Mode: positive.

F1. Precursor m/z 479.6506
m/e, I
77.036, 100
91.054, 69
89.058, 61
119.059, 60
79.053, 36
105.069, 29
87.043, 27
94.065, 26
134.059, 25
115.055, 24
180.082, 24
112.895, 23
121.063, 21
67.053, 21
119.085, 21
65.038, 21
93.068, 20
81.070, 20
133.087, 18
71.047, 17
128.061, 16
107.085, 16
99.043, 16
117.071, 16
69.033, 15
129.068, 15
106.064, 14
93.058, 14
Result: Low-mass fragments fit 119.085 C9H11+, 107.085 C8H11+, 94.065 C6H8N+, 91.054 C7H7+. Eluted at 4.3 min.

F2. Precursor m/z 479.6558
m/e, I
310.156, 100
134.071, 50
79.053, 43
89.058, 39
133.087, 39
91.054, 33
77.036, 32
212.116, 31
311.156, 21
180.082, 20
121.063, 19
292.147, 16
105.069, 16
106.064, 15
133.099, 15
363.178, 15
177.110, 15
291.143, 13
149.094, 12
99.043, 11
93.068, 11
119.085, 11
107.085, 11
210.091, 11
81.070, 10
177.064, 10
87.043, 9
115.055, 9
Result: Low-mass fragments fit 119.085 C9H11+, 107.085 C8H11+, 91.054 C7H7+. Eluted at 4.3 min.

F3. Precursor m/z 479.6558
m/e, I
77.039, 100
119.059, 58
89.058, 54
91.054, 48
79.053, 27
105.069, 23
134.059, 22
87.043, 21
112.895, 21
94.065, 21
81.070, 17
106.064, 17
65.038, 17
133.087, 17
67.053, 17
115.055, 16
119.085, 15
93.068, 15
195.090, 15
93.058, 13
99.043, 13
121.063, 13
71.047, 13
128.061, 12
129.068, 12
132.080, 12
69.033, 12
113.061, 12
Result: Low-mass fragments fit 119.085 C9H11+, 94.065 C6H8N+, 91.054 C7H7+. Eluted at 4.3 min.

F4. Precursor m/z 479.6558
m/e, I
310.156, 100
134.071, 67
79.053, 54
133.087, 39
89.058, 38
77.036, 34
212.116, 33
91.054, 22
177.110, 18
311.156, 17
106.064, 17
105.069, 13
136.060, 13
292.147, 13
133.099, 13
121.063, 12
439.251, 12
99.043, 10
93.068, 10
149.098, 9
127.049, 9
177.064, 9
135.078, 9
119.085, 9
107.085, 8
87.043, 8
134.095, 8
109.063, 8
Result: Low-mass fragments fit 119.085 C9H11+, 107.085 C8H11+, 91.054 C7H7+. Eluted at 4.3 min.

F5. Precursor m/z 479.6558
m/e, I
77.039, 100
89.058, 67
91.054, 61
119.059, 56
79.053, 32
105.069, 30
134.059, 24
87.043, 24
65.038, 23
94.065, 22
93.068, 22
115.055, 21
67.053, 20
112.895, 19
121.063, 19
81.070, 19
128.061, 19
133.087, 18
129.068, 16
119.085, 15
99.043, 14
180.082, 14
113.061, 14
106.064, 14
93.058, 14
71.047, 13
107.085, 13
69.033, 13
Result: Low-mass fragments fit 119.085 C9H11+, 107.085 C8H11+, 94.065 C6H8N+, 91.054 C7H7+. Eluted at 4.3 min.

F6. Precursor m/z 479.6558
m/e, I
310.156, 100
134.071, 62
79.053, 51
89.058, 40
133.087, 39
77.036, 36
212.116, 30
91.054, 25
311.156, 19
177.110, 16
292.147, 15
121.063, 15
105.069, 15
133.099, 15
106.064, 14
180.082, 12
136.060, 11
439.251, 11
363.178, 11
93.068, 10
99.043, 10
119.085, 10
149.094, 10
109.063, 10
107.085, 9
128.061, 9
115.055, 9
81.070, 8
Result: Low-mass fragments fit 119.085 C9H11+, 107.085 C8H11+, 91.054 C7H7+. Eluted at 4.3 min.

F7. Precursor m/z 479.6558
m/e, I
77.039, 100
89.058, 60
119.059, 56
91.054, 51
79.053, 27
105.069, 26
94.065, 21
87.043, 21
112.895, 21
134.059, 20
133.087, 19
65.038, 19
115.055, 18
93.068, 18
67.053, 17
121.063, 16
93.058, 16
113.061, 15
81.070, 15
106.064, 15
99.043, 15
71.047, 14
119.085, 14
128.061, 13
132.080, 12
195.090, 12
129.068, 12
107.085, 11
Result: Low-mass fragments fit 119.085 C9H11+, 107.085 C8H11+, 94.065 C6H8N+, 91.054 C7H7+. Eluted at 4.3 min.

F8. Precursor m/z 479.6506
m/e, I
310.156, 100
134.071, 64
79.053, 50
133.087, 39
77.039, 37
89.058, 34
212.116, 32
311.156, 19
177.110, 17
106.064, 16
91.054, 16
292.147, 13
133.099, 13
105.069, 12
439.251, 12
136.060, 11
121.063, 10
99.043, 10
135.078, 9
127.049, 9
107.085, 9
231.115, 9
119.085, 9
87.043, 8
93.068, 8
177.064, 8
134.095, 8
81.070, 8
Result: Low-mass fragments fit 119.085 C9H11+, 107.085 C8H11+, 91.054 C7H7+. Eluted at 4.3 min.

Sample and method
Source given for the study: Water
Run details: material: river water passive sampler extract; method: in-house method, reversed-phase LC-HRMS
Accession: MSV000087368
